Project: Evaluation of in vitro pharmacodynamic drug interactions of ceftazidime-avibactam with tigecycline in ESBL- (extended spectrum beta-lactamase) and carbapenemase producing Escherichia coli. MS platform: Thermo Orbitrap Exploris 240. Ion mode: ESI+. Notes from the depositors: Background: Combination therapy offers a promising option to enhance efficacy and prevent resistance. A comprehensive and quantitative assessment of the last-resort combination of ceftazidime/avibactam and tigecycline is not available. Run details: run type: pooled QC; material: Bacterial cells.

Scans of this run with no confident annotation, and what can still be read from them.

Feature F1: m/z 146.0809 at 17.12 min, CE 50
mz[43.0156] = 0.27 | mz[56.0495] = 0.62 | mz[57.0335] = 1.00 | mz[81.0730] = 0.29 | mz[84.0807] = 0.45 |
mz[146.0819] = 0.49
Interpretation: Likely formula C6H11NO3 ([M+H]+, ion C6H12NO3+).
Fragment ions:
56.0495 = C3H6N+ loss of C3H6O3
57.0335 = C3H5O+ loss of C3H7NO2
84.0807 = C5H10N+ loss of CH2O3
146.0819 = precursor

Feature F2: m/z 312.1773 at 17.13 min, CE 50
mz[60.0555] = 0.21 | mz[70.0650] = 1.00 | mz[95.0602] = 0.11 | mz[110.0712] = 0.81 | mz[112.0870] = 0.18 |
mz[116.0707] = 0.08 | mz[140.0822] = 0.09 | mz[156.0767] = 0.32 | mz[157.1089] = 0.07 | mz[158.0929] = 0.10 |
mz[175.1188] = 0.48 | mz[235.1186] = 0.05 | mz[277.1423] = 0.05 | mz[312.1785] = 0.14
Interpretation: Tentatively arginylhistidine, N=C(N)NCCCC(N)C(=O)NC(Cc1cnc[nH]1)C(=O)O or a related isomer (C12H21N7O3, [M+H]+). Class: Carboxylic acids and derivatives.
Fragment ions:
70.0650 = C4H8N+
95.0602 = C5H7N2+
110.0712 = C5H8N3+
112.0870 = C5H10N3+
116.0707 = C5H10NO2+
140.0822 = C6H10N3O+
156.0767 = C6H10N3O2+
157.1089 = C6H13N4O+
158.0929 = C6H12N3O2+
175.1188 = C6H15N4O2+
235.1186 = C11H15N4O2+ loss of CH7N3O
312.1785 = precursor
Candidates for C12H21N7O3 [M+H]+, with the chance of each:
arginylhistidine, N=C(N)NCCCC(N)C(=O)NC(Cc1cnc[nH]1)C(=O)O: 0.32
histidylarginine, NC(N)=NCCCC(NC(=O)C(N)Cc1cnc[nH]1)C(=O)O: 0.05
other: 0.63

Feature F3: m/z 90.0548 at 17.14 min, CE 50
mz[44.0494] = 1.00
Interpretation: Tentatively Alanine, CC(N)C(=O)O (C3H7NO2, [M+H]+). Class: Carboxylic acids and derivatives.
Fragment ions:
44.0494 = C2H6N+ loss of CH2O2
Candidates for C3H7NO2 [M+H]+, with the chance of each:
Alanine, CC(N)C(=O)O: 0.51
Sarcosine, CNCC(=O)O: 0.13
other: 0.36

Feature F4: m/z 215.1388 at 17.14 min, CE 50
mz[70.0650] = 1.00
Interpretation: [M+H]+ of C10H18N2O3; probably H-Pro-Val-OH, CC(C)C(NC(=O)C1CCCN1)C(=O)O or a near isomer. Class: Carboxylic acids and derivatives.
Fragment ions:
70.0650 = C4H8N+
Candidates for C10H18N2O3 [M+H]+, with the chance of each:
H-Pro-Val-OH, CC(C)C(NC(=O)C1CCCN1)C(=O)O: 0.78
other: 0.22

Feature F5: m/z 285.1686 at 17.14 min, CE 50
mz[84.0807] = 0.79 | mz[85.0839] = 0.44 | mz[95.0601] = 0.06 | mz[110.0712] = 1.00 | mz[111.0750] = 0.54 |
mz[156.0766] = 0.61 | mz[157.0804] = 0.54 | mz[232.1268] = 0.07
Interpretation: Small ions: 156.0766 C6H10N3O2+, 110.0712 C5H8N3+, 95.0601 C5H7N2+, 84.0807 C5H10N+. Often a marker: 110.0712 (histidine immonium), 84.0807 (lysine or pipecolate immonium); isomers are possible. No confident formula. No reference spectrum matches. The spectrum may be mixed.

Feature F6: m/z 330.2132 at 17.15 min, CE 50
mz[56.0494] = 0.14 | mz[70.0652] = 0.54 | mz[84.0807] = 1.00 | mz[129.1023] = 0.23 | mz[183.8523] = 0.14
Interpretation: Likely formula C14H27N5O4 ([M+H]+, ion C14H28N5O4+).
Fragment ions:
56.0494 = C3H6N+
70.0652 = C4H8N+
84.0807 = C5H10N+
129.1023 = C6H13N2O+

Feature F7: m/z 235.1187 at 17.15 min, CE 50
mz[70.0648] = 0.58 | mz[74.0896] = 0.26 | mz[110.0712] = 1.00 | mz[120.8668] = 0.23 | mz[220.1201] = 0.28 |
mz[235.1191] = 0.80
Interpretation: Tentatively Cyclo(his-pro), O=C1C(Cc2cnc[nH]2)N=C(O)C2CCCN12 (C11H14N4O2, [M+H]+). Class: Carboxylic acids and derivatives.
Fragment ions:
70.0648 = C4H8N+
110.0712 = C5H8N3+
235.1191 = precursor
Candidates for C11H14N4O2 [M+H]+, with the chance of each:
Cyclo(his-pro), O=C1C(Cc2cnc[nH]2)N=C(O)C2CCCN12: 0.60
other: 0.40

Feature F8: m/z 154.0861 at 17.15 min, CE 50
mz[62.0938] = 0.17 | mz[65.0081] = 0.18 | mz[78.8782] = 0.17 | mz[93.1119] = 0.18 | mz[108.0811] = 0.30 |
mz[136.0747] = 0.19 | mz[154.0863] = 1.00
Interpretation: Likely formula C8H11NO2 ([M+H]+, ion C8H12NO2+).

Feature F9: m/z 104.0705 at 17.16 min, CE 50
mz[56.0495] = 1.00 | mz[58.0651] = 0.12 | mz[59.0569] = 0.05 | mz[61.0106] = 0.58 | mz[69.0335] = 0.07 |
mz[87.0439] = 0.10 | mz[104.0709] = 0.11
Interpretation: Likely formula C4H9NO2 ([M+H]+, ion C4H10NO2+).
Fragment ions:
56.0495 = C3H6N+ loss of CH4O2
58.0651 = C3H8N+ loss of CH2O2
69.0335 = C4H5O+ loss of H2O + NH3
87.0439 = C4H7O2+ loss of NH3
104.0709 = precursor
Candidates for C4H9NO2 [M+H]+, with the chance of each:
(3-aminooxetan-3-yl)methanol, NC1(CO)COC1: 0.11
other: 0.89

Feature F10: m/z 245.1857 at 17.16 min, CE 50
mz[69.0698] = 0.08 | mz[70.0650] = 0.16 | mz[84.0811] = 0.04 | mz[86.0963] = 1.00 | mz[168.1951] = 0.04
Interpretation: Tentatively H-Leu-Ile-OH, CCC(C)C(NC(=O)C(N)CC(C)C)C(=O)O or a related isomer (C12H24N2O3, [M+H]+). Class: Carboxylic acids and derivatives.
Fragment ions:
69.0698 = C5H9+
70.0650 = C4H8N+
84.0811 = C5H10N+
86.0963 = C5H12N+

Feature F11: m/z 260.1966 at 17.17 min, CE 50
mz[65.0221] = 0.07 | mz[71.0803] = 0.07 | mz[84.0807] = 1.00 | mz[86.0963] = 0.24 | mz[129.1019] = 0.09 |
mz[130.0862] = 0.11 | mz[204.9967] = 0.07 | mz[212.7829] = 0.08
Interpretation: Tentatively H-Lys-Leu-OH, CC(C)CC(NC(=O)C(N)CCCCN)C(=O)O or a related isomer (C12H25N3O3, [M+H]+). Class: Carboxylic acids and derivatives.
Fragment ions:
84.0807 = C5H10N+
86.0963 = C5H12N+
129.1019 = C6H13N2O+
130.0862 = C6H12NO2+
Candidates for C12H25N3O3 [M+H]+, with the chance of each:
H-Lys-Leu-OH, CC(C)CC(NC(=O)C(N)CCCCN)C(=O)O: 0.55
Lysyl-Isoleucine, CCC(C)C(NC(=O)C(N)CCCCN)C(=O)O: 0.04
other: 0.41

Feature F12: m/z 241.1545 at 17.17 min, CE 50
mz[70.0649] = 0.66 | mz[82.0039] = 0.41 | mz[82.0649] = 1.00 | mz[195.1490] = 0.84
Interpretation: Likely formula C12H20N2O3 ([M+H]+, ion C12H21N2O3+). Class: Carboxylic acids and derivatives.
Fragment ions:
70.0649 = C4H8N+
82.0039 = C4H2O2+•
82.0649 = C5H8N+
195.1490 = C11H19N2O+ loss of CH2O2

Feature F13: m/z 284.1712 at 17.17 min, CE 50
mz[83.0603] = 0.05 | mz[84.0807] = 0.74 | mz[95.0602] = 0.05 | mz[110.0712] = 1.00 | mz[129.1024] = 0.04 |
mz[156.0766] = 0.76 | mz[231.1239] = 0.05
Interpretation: Tentatively Histidinyl-Lysine, NCCCCC(NC(=O)C(N)Cc1c[nH]cn1)C(=O)O or a related isomer (C12H21N5O3, [M+H]+). Class: Carboxylic acids and derivatives.
Fragment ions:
83.0603 = C4H7N2+
84.0807 = C5H10N+
95.0602 = C5H7N2+
110.0712 = C5H8N3+
129.1024 = C6H13N2O+
156.0766 = C6H10N3O2+
231.1239 = C12H15N4O+ loss of 2 H2O + NH3
Candidates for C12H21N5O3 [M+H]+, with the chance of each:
Histidinyl-Lysine, NCCCCC(NC(=O)C(N)Cc1c[nH]cn1)C(=O)O: 0.33
lysylhistidine, NCCCCC(N)C(=O)NC(Cc1cnc[nH]1)C(=O)O: 0.14
other: 0.53

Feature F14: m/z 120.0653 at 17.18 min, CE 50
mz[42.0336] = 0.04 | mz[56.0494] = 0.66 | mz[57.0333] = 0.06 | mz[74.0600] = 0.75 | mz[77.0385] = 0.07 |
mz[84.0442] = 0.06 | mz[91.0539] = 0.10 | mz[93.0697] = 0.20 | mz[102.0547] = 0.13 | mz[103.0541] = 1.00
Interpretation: The ion is C4H10NO3+. Class: Carboxylic acids and derivatives.
Fragment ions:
42.0336 = C2H4N+ loss of C2H6O3
56.0494 = C3H6N+ loss of CH2O2 + H2O
57.0333 = C3H5O+ loss of CH5NO2
74.0600 = C3H8NO+ loss of CH2O2
84.0442 = C4H6NO+ loss of 2 H2O
102.0547 = C4H8NO2+ loss of H2O

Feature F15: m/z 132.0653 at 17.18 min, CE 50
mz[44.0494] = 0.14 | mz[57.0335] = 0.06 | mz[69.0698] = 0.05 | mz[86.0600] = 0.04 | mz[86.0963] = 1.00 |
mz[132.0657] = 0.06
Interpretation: The ion is C5H10NO3+. Much of the strong signal is not assigned to this ion. The spectrum may be mixed.

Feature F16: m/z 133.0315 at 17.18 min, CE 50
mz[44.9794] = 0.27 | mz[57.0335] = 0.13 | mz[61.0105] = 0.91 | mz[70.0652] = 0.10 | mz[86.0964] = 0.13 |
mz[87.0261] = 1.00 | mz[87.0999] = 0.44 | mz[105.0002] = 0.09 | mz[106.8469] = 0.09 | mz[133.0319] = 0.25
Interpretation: Precursor loses CH2O2 to 87.0261. Small ions: 57.0335 C3H5O+. No confident formula. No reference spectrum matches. The spectrum may be mixed.

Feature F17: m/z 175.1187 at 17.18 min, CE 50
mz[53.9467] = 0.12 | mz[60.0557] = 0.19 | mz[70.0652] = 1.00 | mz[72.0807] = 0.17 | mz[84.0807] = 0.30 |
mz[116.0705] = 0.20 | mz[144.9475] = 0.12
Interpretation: Likely Arginine, NC(N)=NCCCC(N)C(=O)O (C6H14N4O2, [M+H]+). Class: Carboxylic acids and derivatives.
Fragment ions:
70.0652 = C4H8N+
72.0807 = C4H10N+
84.0807 = C5H10N+ loss of CH5N3O2
116.0705 = C5H10NO2+ loss of CH5N3
Candidates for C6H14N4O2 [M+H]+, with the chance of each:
Arginine, NC(N)=NCCCC(N)C(=O)O: 0.78
other: 0.22

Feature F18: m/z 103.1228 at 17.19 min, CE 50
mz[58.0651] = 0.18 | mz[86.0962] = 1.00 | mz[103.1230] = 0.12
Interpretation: Likely Cadaverine, NCCCCCN (C5H14N2, [M+H]+). Class: Organonitrogen compounds.
Fragment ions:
58.0651 = C3H8N+ loss of C2H7N
86.0962 = C5H12N+ loss of NH3
103.1230 = precursor
Candidates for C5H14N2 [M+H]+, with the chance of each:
Cadaverine, NCCCCCN: 0.75
other: 0.25

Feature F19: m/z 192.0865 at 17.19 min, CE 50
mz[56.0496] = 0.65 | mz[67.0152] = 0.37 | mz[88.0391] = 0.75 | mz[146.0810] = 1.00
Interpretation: Likely formula C7H13NO5 ([M+H]+, ion C7H14NO5+). Class: Carboxylic acids and derivatives.
Fragment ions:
56.0496 = C3H6N+
88.0391 = C3H6NO2+
146.0810 = C6H12NO3+ loss of CH2O2
Candidates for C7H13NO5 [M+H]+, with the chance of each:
2-[carboxymethyl(2-hydroxypropyl)amino]acetic acid, CC(O)CN(CC(=O)O)CC(=O)O: 0.07
NC(CC1OC1(CO)CO)C(=O)O (in silico): 0.03
other: 0.90

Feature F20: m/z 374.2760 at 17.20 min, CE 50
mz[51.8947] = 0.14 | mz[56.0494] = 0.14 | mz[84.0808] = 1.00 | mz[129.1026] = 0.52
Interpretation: Likely formula C17H35N5O4 ([M+H]+, ion C17H36N5O4+).
Fragment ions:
56.0494 = C3H6N+
84.0808 = C5H10N+
129.1026 = C6H13N2O+
Candidates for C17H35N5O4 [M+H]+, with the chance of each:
lysylvalyllysine, CC(C)C(NC(=O)C(N)CCCCN)C(=O)NC(CCCCN)C(=O)O: 0.28
Lys-Lys-Val, CC(C)C(NC(=O)C(CCCCN)NC(=O)C(N)CCCCN)C(=O)O: 0.09
valyllysyllysine, CC(C)C(N)C(=O)NC(CCCCN)C(=O)NC(CCCCN)C(=O)O: 0.04
CCCC(NC(=O)C(N)CCCCN)C(=O)NC(CCCCN)C(=O)O: 0.04
other: 0.55

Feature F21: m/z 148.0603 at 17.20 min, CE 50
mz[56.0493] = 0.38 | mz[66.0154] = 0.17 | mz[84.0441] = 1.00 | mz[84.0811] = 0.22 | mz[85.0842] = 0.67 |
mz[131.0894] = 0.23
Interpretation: Likely glutamic acid, NC(CCC(=O)O)C(=O)O (C5H9NO4, [M+H]+). Class: Carboxylic acids and derivatives. The spectrum may be mixed.
Fragment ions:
56.0493 = C3H6N+ loss of C2H4O4
84.0441 = C4H6NO+ loss of CH2O2 + H2O
Candidates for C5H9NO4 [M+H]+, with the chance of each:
glutamic acid, NC(CCC(=O)O)C(=O)O: 0.89
other: 0.11

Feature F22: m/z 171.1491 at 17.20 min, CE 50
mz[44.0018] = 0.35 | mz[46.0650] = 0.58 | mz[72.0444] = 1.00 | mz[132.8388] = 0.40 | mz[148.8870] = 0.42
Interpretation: Likely formula C9H18N2O ([M+H]+, ion C9H19N2O+).
Fragment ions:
46.0650 = C2H8N+
72.0444 = C3H6NO+ loss of C6H13N

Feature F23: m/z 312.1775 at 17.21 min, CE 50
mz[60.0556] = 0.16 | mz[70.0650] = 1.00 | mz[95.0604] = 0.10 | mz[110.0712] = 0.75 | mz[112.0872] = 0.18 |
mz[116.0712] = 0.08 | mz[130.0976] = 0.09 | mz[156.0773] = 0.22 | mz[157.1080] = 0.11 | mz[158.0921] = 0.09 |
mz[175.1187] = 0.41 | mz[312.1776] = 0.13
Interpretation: Tentatively arginylhistidine, N=C(N)NCCCC(N)C(=O)NC(Cc1cnc[nH]1)C(=O)O or a related isomer (C12H21N7O3, [M+H]+). Class: Carboxylic acids and derivatives.
Fragment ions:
70.0650 = C4H8N+
95.0604 = C5H7N2+
110.0712 = C5H8N3+
112.0872 = C5H10N3+
116.0712 = C5H10NO2+
130.0976 = C5H12N3O+
156.0773 = C6H10N3O2+
157.1080 = C6H13N4O+
158.0921 = C6H12N3O2+
175.1187 = C6H15N4O2+
312.1776 = precursor
Candidates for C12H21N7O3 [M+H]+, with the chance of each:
arginylhistidine, N=C(N)NCCCC(N)C(=O)NC(Cc1cnc[nH]1)C(=O)O: 0.32
histidylarginine, NC(N)=NCCCC(NC(=O)C(N)Cc1cnc[nH]1)C(=O)O: 0.05
other: 0.63

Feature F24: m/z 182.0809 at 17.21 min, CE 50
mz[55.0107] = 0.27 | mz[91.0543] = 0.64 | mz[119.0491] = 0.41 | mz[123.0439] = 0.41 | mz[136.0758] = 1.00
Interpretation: Tentatively Tyrosine, NC(Cc1ccc(O)cc1)C(=O)O or a related isomer (C9H11NO3, [M+H]+).
Fragment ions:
91.0543 = C7H7+ loss of C2H5NO3
119.0491 = C8H7O+ loss of CH5NO2
123.0439 = C7H7O2+ loss of C2H5NO
136.0758 = C8H10NO+ loss of CH2O2
Candidates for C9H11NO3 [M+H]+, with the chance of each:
Tyrosine, NC(Cc1ccc(O)cc1)C(=O)O: 0.43
3-Hydroxyphenylalanine, NC(Cc1cccc(O)c1)C(=O)O: 0.04
other: 0.53

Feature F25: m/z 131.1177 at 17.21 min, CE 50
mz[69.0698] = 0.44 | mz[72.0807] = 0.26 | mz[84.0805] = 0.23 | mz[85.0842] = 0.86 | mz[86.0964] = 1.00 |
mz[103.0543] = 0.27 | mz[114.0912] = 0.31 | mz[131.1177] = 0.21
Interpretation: Tentatively N-(5-aminopentyl)formamide, NCCCCCNC=O (C6H14N2O, [M+H]+). Class: Carboxylic acids and derivatives.
Fragment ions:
69.0698 = C5H9+ loss of CH6N2O
72.0807 = C4H10N+ loss of C2H5NO
84.0805 = C5H10N+ loss of CH5NO
86.0964 = C5H12N+ loss of CH3NO
114.0912 = C6H12NO+ loss of NH3
131.1177 = precursor
Candidates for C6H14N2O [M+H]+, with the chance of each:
N-(5-aminopentyl)formamide, NCCCCCNC=O: 0.66
other: 0.34

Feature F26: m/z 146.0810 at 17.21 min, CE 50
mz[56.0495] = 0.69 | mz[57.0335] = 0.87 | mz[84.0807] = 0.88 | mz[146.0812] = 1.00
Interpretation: Likely formula C6H11NO3 ([M+H]+, ion C6H12NO3+).
Fragment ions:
56.0495 = C3H6N+ loss of C3H6O3
57.0335 = C3H5O+ loss of C3H7NO2
84.0807 = C5H10N+ loss of CH2O3
146.0812 = precursor

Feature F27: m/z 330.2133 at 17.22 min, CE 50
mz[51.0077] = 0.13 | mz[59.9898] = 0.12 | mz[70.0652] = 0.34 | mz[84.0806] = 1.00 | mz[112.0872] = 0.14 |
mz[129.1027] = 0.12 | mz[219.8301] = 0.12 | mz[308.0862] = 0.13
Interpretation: Likely formula C14H27N5O4 ([M+H]+, ion C14H28N5O4+).
Fragment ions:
51.0077 = H3O3+
70.0652 = C4H8N+
84.0806 = C5H10N+
112.0872 = C5H10N3+
129.1027 = C6H13N2O+

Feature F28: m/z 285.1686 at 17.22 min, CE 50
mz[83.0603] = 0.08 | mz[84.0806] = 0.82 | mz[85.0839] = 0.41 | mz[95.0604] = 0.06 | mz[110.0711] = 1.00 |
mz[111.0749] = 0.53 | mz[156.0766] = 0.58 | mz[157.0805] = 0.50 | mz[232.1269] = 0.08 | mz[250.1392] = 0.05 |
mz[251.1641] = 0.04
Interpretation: Small ions: 156.0766 C6H10N3O2+, 110.0711 C5H8N3+, 95.0604 C5H7N2+, 84.0806 C5H10N+, 83.0603 C4H7N2+. Often a marker: 110.0711 (histidine immonium), 84.0806 (lysine or pipecolate immonium); isomers are possible. No confident formula. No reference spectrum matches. The spectrum may be mixed.

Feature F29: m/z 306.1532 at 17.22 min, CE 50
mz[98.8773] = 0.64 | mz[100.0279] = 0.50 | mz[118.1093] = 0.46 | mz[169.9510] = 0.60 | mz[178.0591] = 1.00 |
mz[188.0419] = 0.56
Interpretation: Likely formula C12H21N5O3 ([M+Na]+, ion C12H21N5NaO3+). Class: Carboxylic acids and derivatives. This scan alone may not settle the call.
Fragment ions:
178.0591 = C6H9N3NaO2+
188.0419 = C7H7N3NaO2+
Candidates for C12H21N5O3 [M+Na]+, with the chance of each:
lysylhistidine, NCCCCC(N)C(=O)NC(Cc1cnc[nH]1)C(=O)O: 0.13
other: 0.87
